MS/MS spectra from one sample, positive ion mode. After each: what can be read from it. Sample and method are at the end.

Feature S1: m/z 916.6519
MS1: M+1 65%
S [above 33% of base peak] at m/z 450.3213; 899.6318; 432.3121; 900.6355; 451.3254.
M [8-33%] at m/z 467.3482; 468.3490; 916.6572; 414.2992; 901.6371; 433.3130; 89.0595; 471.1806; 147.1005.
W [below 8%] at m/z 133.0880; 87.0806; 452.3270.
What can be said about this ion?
Mass differences fit NH3 to 899.6318. Small ions: 89.0595 C4H9O2+. RT 4.2 min. CE 20.

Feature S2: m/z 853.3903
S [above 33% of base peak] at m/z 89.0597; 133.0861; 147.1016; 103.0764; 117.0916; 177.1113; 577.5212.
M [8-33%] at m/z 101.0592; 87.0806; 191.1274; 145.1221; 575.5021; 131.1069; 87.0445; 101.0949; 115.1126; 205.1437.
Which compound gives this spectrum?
Small ions: 89.0597 C4H9O2+, 87.0445 C4H7O2+. The spectrum may be mixed. RT 4.3 min. CE 20.

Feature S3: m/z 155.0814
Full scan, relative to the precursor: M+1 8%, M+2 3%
S [above 33% of base peak] at m/z 109.0764 [C6H9N2+ (CH2O2 lost)]; 128.0707 [C6H10NO2+ (HCN lost)].
M [8-33%] at m/z 100.0761 [C5H10NO+ (C2HNO lost)]; 82.0653 [C5H8N+ (C2H3NO2 lost)]; 70.0652 [C4H8N+ pyrrolinium (proline/pyrrolidine immonium)].
W [below 8%] at m/z 67.0294 [C3H3N2+ (C4H8O2 lost)]; 129.0746; 110.0803; 155.0811 [C7H11N2O2+ (precursor)].
Which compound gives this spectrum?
[M+H]+ of C7H10N2O2, probably 1-(cyanomethyl)pyrrolidine-2-carboxylic acid, N#CCN1CCCC1C(=O)O. Estimated probability 0.72. RT 4.2 min. CE 20.
Structure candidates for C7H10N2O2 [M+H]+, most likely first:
1-(cyanomethyl)pyrrolidine-2-carboxylic acid, N#CCN1CCCC1C(=O)O: 72%
none of these: 28%

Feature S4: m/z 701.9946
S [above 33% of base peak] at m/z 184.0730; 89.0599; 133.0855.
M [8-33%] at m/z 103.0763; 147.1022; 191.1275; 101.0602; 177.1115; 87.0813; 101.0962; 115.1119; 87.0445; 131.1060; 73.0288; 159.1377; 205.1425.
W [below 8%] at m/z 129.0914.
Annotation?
Small ions: 89.0599 C4H9O2+, 87.0445 C4H7O2+, 73.0288 C3H5O2+. The spectrum may be mixed. RT 4.3 min. CE 20.

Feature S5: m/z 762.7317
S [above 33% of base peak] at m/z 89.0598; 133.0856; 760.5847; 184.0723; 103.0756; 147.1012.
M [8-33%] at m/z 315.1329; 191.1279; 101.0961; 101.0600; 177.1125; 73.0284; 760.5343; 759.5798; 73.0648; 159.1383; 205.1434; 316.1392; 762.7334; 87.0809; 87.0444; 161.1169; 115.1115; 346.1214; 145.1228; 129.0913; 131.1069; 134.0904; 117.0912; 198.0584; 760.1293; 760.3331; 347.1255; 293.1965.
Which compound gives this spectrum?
Small ions: 89.0598 C4H9O2+, 87.0444 C4H7O2+, 73.0284 C3H5O2+. The spectrum may be mixed. RT 4.3 min. CE 20.

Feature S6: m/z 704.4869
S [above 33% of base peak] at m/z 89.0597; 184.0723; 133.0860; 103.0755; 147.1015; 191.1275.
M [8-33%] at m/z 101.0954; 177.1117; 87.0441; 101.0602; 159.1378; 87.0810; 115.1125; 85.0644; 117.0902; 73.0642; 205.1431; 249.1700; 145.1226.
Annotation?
Small ions: 89.0597 C4H9O2+, 87.0441 C4H7O2+. Ranked ion formulas (unconfirmed): C37H71NO9P+, score 0.32. The spectrum may be mixed. RT 4.3 min. CE 20.

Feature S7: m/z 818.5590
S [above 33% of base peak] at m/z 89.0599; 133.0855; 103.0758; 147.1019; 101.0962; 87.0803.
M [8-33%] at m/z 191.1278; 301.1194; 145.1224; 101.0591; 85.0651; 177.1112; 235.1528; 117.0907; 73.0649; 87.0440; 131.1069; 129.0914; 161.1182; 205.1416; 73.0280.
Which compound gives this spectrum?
Small ions: 89.0599 C4H9O2+, 87.0440 C4H7O2+, 73.0280 C3H5O2+. The spectrum may be mixed. RT 4.2 min. CE 20.

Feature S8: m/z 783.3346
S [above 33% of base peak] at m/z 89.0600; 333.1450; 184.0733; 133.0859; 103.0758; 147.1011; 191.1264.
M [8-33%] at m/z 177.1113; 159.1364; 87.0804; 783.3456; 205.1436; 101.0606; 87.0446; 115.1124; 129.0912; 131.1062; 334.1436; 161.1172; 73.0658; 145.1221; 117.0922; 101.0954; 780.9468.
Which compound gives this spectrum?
Small ions: 89.0600 C4H9O2+, 87.0446 C4H7O2+. The spectrum may be mixed. RT 4.3 min. CE 20.

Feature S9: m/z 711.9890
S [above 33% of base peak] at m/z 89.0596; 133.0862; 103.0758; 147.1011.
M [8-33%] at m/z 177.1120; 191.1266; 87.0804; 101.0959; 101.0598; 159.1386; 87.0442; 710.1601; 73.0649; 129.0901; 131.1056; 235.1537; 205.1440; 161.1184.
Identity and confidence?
Small ions: 89.0596 C4H9O2+, 87.0442 C4H7O2+. The spectrum may be mixed. RT 4.3 min. CE 20.

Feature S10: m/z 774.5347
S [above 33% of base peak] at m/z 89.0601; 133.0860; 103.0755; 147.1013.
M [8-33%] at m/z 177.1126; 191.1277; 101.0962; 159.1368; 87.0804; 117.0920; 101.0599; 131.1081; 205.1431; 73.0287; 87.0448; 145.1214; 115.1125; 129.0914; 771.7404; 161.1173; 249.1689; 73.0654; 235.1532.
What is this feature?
Small ions: 89.0601 C4H9O2+, 87.0448 C4H7O2+, 73.0287 C3H5O2+. The spectrum may be mixed. RT 4.3 min. CE 20.

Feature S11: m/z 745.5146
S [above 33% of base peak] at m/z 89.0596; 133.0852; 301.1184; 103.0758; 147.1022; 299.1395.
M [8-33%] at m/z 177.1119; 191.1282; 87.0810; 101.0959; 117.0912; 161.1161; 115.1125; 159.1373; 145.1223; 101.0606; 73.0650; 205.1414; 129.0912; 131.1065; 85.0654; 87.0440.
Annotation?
Small ions: 89.0596 C4H9O2+, 87.0440 C4H7O2+. The spectrum may be mixed. RT 4.3 min. CE 20.

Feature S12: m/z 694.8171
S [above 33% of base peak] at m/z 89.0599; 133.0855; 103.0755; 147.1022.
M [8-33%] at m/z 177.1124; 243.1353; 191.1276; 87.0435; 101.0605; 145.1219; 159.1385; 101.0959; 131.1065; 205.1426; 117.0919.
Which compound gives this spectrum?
Small ions: 89.0599 C4H9O2+, 87.0435 C4H7O2+. The spectrum may be mixed. RT 4.3 min. CE 20.

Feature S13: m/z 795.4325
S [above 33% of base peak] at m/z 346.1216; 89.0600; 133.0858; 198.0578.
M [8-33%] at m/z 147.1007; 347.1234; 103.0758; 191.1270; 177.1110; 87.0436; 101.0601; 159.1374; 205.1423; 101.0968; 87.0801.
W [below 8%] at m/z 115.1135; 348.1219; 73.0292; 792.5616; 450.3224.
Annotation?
Small ions: 115.1135 C7H15O+, 89.0600 C4H9O2+, 87.0436 C4H7O2+, 73.0292 C3H5O2+. The spectrum may be mixed. RT 4.2 min. CE 20.

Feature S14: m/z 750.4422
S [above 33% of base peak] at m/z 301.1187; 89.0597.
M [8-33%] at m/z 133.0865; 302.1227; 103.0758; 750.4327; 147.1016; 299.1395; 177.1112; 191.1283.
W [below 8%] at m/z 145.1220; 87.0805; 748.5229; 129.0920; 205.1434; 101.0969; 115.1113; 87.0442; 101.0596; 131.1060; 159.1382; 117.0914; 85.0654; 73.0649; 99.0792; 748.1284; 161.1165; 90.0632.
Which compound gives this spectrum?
Small ions: 89.0597 C4H9O2+, 87.0442 C4H7O2+. Ranked ion formulas (unconfirmed): C40H64NO12+, score 0.11. RT 4.2 min. CE 20.

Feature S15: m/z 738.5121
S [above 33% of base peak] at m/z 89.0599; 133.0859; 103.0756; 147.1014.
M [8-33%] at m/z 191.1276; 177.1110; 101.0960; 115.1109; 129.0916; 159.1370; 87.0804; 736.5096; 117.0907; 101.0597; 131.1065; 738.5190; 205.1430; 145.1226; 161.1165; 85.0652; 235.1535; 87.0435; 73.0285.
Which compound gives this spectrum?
Small ions: 89.0599 C4H9O2+, 87.0435 C4H7O2+, 73.0285 C3H5O2+. Ranked ion formulas (unconfirmed): C41H72NO10+, score 0.27. The spectrum may be mixed. RT 4.3 min. CE 20.

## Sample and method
Organism or sample type: Homo sapiens
MS platform: Bruker Impact II QqTOF
Sample metadata: method: HILIC; SeQuant ZIC-pHILIC Column; Bruker Impact II QqTOF; clinical group: compensated NAFLD-related cirrhosis; material: serum; chromatography: HILIC; SeQuant ZIC-pHILIC Column
Data set: Cirrhosis-related metabolomics study
Repository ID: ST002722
